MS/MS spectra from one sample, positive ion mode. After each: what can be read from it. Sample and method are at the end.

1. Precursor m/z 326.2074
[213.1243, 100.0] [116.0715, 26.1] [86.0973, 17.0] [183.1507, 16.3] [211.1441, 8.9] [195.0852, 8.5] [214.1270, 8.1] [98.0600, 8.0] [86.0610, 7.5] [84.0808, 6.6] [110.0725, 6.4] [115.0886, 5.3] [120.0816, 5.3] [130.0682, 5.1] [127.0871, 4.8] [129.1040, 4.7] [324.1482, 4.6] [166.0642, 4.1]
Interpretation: [M+H]+ of C16H27N3O4; a weak lead is Ile-Pro-Pro, CCC(C)C(N)C(=O)N1CCCC1C(=O)N1CCCC1C(=O)O or something close to it. Confidence 0.51. Elutes at 2.2 min.
Assigned peaks: 213.1243 C10H17N2O3+; 211.1441 C11H19N2O2+; 183.1507 C10H19N2O+; 129.1040 C6H13N2O+; 127.0871 C6H11N2O+; 120.0816 C8H10N+; 116.0715 C5H10NO2+; 110.0725 C5H8N3+; 98.0600 C5H8NO+; 86.0973 C5H12N+; 86.0610 C4H8NO+; 84.0808 C5H10N+
Ranked candidates for C16H27N3O4 [M+H]+: Ile-Pro-Pro, CCC(C)C(N)C(=O)N1CCCC1C(=O)N1CCCC1C(=O)O (0.33); Leu-Pro-Pro, CC(C)CC(N)C(=O)N1CCCC1C(=O)N1CCCC1C(=O)O (0.30); none of these (0.37)

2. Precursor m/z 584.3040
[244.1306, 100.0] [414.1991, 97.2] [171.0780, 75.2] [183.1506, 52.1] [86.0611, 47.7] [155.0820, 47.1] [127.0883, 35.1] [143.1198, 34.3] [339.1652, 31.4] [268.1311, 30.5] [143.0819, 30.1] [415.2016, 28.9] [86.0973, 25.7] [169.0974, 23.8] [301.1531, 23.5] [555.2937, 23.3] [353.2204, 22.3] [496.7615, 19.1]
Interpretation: Ion formula probably C25H42N7O9+. Confidence 0.70. Elutes at 2.3 min.
Assigned peaks: 301.1531 C12H21N4O5+; 183.1506 C10H19N2O+; 171.0780 C7H11N2O3+; 169.0974 C8H13N2O2+; 155.0820 C7H11N2O2+; 143.0819 C6H11N2O2+; 127.0883 C6H11N2O+; 86.0973 C5H12N+; 86.0611 C4H8NO+

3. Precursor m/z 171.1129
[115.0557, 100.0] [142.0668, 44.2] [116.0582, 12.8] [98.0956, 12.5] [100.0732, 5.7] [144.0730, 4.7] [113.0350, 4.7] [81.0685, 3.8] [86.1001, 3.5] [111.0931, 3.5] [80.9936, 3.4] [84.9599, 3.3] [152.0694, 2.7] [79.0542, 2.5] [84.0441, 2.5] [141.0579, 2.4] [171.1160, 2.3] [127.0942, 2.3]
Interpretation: Ion formula probably C8H15N2O2+. Much of the strong signal is not assigned to this ion. Elutes at 2.2 min.

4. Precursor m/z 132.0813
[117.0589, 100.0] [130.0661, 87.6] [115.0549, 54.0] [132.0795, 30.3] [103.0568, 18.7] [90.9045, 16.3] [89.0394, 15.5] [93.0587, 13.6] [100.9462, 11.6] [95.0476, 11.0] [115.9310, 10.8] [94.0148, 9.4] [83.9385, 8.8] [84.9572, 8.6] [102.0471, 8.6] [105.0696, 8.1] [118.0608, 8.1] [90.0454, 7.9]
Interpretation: Composition C9H10N+; not identified further. This scan alone may not settle the call. Confidence 0.98. Elutes at 2.2 min.
Assigned peaks: 117.0589 C8H7N+•; 115.0549 C9H7+ loss of NH3; 105.0696 C8H9+ loss of HCN; 93.0587 C6H7N+•; 89.0394 C7H5+ loss of C2H5N

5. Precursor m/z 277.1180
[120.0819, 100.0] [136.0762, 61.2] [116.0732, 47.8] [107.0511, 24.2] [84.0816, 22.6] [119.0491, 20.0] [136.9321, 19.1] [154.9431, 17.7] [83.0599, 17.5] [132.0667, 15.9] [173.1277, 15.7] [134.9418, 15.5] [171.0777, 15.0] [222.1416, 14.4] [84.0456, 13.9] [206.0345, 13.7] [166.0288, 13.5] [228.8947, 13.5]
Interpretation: Ion formula probably C14H17N2O4+. This scan alone may not settle the call. Elutes at 2.1 min.

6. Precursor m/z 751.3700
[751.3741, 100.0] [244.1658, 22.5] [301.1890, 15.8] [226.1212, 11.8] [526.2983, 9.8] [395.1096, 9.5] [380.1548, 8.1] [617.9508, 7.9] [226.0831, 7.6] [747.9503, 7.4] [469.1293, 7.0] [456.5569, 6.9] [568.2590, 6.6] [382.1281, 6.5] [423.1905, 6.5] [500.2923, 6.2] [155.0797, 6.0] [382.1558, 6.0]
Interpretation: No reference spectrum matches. No confident formula. Elutes at 2.1 min.

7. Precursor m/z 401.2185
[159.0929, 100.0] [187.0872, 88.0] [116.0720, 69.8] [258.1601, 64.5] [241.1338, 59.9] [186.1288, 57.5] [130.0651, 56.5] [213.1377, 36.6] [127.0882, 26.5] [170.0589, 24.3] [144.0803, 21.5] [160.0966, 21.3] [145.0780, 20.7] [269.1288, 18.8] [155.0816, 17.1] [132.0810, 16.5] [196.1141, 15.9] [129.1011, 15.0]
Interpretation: Likely CC(C)C(NC(=O)C(N)Cc1c[nH]c2ccccc12)C(=O)N1CCCC1C(=O)O or a close isomer (C21H28N4O4, [M+H]+). Confidence 0.73. Elutes at 2.6 min.
Assigned peaks: 269.1288 C16H17N2O2+; 258.1601 C15H20N3O+; 241.1338 C15H17N2O+; 196.1141 C14H14N+; 187.0872 C11H11N2O+; 186.1288 C13H16N+; 159.0929 C10H11N2+; 155.0816 C7H11N2O2+; 144.0803 C10H10N+; 132.0810 C9H10N+; 130.0651 C9H8N+; 127.0882 C6H11N2O+; 116.0720 C5H10NO2+
Ranked candidates for C21H28N4O4 [M+H]+: CC(C)C(NC(=O)C(N)Cc1c[nH]c2ccccc12)C(=O)N1CCCC1C(=O)O (0.73); none of these (0.27)

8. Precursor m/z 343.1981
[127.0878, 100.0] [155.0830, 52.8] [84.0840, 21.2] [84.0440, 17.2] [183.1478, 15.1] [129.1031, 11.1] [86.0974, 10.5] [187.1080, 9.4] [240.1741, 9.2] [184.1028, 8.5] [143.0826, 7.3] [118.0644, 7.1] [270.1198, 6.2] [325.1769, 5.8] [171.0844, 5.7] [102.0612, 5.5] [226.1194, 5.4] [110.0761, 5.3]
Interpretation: Ion formula probably C15H27N4O5+. Confidence 0.59. Elutes at 2.2 min.
Assigned peaks: 226.1194 C10H16N3O3+; 187.1080 C8H15N2O3+; 155.0830 C7H11N2O2+; 143.0826 C6H11N2O2+; 129.1031 C6H13N2O+; 127.0878 C6H11N2O+; 118.0644 C8H8N+; 86.0974 C5H12N+; 84.0440 C4H6NO+
Ranked candidates for C15H26N4O5 [M+H]+: CC(C)CC(NC(=O)CNC(=O)C1CCCN1C(=O)CN)C(=O)O (0.07); CCC(C)C(NC(=O)C1CCCN1C(=O)CN)C(=O)NCC(=O)O (in silico) (0.04); COC(=O)C(C)NC(=O)C1CN(C(=O)NC(C)C)CCN1C(C)=O (0.03); none of these (0.86)

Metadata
Organism: Bacteroides eggerthii
Acquired on: maXis
Study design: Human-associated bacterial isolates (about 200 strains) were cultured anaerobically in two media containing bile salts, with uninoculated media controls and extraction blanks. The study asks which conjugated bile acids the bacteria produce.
Medium: fecal culture medium with bile salts
Material: bacterial culture
Strain: Bacteroides eggerthii 1_2_48FAA
Method: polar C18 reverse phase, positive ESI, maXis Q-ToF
Extract: methanol
Time: 72 h anaerobic incubation
Dataset: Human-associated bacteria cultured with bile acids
